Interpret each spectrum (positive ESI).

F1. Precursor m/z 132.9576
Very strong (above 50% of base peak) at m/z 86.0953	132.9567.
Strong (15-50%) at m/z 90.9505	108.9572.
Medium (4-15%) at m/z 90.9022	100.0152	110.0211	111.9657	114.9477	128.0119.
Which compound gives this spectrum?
Likely iron adduct ion: FeC2H5O3+. This scan alone may not settle the call. Estimated probability 0.95. Elutes at 14.5 min.

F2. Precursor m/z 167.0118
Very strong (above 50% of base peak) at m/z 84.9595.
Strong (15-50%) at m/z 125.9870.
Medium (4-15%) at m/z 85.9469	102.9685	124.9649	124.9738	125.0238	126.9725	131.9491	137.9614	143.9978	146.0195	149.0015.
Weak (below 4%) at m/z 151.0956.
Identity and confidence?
Likely calcium adduct ion: CaC5H7N2O2+. Estimated probability 0.87. Elutes at 14.5 min.

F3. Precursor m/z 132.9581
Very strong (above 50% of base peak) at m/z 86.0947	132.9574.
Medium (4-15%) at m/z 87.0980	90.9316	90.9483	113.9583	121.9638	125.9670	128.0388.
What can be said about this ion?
Likely iron adduct ion: FeC2H5O3+. This scan alone may not settle the call. Estimated probability 0.95. Elutes at 14.5 min.

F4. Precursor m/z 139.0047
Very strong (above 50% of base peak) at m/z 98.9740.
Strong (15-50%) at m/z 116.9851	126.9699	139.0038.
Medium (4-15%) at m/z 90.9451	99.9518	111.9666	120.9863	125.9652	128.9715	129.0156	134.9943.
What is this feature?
Ion formula probably C3H7O4S+. This scan alone may not settle the call. Estimated probability 0.62. Elutes at 14.6 min.
Assigned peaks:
- 98.9740 = H3O4S+

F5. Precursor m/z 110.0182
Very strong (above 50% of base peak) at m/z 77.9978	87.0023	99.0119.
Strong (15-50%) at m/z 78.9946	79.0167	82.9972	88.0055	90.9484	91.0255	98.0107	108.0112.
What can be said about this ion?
Likely magnesium adduct ion: MgC2H7O2Na+. This scan alone may not settle the call. Estimated probability 0.79. Elutes at 14.6 min.

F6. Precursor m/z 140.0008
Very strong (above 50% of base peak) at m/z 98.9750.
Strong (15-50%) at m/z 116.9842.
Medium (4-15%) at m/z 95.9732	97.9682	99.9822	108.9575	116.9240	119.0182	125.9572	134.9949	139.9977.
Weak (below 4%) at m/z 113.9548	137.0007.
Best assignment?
Likely inorganic or metal-containing ion. Estimated probability 0.80. Elutes at 14.6 min.

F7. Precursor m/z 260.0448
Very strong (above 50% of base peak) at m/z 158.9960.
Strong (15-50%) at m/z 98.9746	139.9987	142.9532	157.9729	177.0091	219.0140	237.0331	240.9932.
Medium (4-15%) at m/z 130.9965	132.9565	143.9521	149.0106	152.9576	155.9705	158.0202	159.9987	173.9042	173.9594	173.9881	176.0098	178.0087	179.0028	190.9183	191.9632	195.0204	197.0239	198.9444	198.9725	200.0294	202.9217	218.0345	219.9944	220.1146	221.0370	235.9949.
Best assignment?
Likely calcium adduct ion: CaC8H14NO6+. This scan alone may not settle the call. Estimated probability 0.92. Elutes at 14.6 min.

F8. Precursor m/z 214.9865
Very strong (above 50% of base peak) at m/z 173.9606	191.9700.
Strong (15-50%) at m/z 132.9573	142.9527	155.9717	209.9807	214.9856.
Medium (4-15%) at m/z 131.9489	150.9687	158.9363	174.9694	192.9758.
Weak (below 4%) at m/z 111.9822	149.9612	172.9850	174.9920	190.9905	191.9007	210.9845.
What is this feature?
Likely inorganic or metal-containing ion. Estimated probability 0.80. Elutes at 14.7 min.

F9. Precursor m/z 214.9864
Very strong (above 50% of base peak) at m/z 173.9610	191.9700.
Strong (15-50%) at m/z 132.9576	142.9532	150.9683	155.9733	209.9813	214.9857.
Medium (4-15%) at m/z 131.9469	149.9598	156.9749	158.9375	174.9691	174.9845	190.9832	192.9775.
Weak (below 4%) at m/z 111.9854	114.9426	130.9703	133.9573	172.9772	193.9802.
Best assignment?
Likely inorganic or metal-containing ion. Estimated probability 0.80. Elutes at 14.7 min.

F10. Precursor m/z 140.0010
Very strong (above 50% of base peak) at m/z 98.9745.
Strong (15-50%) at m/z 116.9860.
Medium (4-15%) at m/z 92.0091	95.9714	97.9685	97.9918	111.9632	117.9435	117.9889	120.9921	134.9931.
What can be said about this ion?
Likely inorganic or metal-containing ion. Estimated probability 0.80. Elutes at 14.7 min.

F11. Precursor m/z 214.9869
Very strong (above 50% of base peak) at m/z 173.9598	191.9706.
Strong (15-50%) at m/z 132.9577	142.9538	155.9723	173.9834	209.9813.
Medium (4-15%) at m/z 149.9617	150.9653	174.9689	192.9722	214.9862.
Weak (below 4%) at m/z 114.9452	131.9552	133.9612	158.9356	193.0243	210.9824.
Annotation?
Likely inorganic or metal-containing ion. Estimated probability 0.80. Elutes at 14.7 min.

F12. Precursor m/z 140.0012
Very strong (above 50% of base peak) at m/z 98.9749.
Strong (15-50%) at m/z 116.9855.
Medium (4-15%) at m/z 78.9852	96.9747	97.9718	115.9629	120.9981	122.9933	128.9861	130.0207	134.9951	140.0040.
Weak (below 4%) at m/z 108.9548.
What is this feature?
Likely inorganic or metal-containing ion. Estimated probability 0.80. Elutes at 14.7 min.

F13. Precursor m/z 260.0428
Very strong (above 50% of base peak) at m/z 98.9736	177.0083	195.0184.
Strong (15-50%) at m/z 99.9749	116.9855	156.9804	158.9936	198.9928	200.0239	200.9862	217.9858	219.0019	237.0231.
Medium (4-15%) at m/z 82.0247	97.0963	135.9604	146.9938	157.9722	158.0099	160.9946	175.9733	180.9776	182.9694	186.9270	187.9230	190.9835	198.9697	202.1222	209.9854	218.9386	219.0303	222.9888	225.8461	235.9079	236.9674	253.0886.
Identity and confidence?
Likely calcium adduct ion: CaC8H14NO6+. This scan alone may not settle the call. Estimated probability 0.93. Elutes at 14.7 min.

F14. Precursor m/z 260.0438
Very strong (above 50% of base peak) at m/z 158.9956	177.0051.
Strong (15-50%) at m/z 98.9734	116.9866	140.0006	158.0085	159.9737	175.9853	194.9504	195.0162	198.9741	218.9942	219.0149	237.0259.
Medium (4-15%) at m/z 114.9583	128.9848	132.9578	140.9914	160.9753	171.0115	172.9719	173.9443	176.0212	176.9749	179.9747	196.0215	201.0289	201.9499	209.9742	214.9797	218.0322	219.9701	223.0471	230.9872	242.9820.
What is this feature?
Likely calcium adduct ion: CaC8H14NO6+. Estimated probability 0.95. Elutes at 14.8 min.

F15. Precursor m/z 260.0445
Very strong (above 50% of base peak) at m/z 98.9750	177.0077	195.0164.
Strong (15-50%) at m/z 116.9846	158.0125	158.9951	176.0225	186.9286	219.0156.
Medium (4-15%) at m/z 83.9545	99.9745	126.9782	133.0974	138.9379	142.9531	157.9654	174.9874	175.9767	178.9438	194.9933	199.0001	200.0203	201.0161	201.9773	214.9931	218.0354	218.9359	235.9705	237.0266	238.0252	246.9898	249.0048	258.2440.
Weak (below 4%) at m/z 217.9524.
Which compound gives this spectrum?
Likely calcium adduct ion: CaC8H14NO6+. Estimated probability 0.95. Elutes at 14.8 min.

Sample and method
Instrument: maXis
Sample metadata: run type: blank
Data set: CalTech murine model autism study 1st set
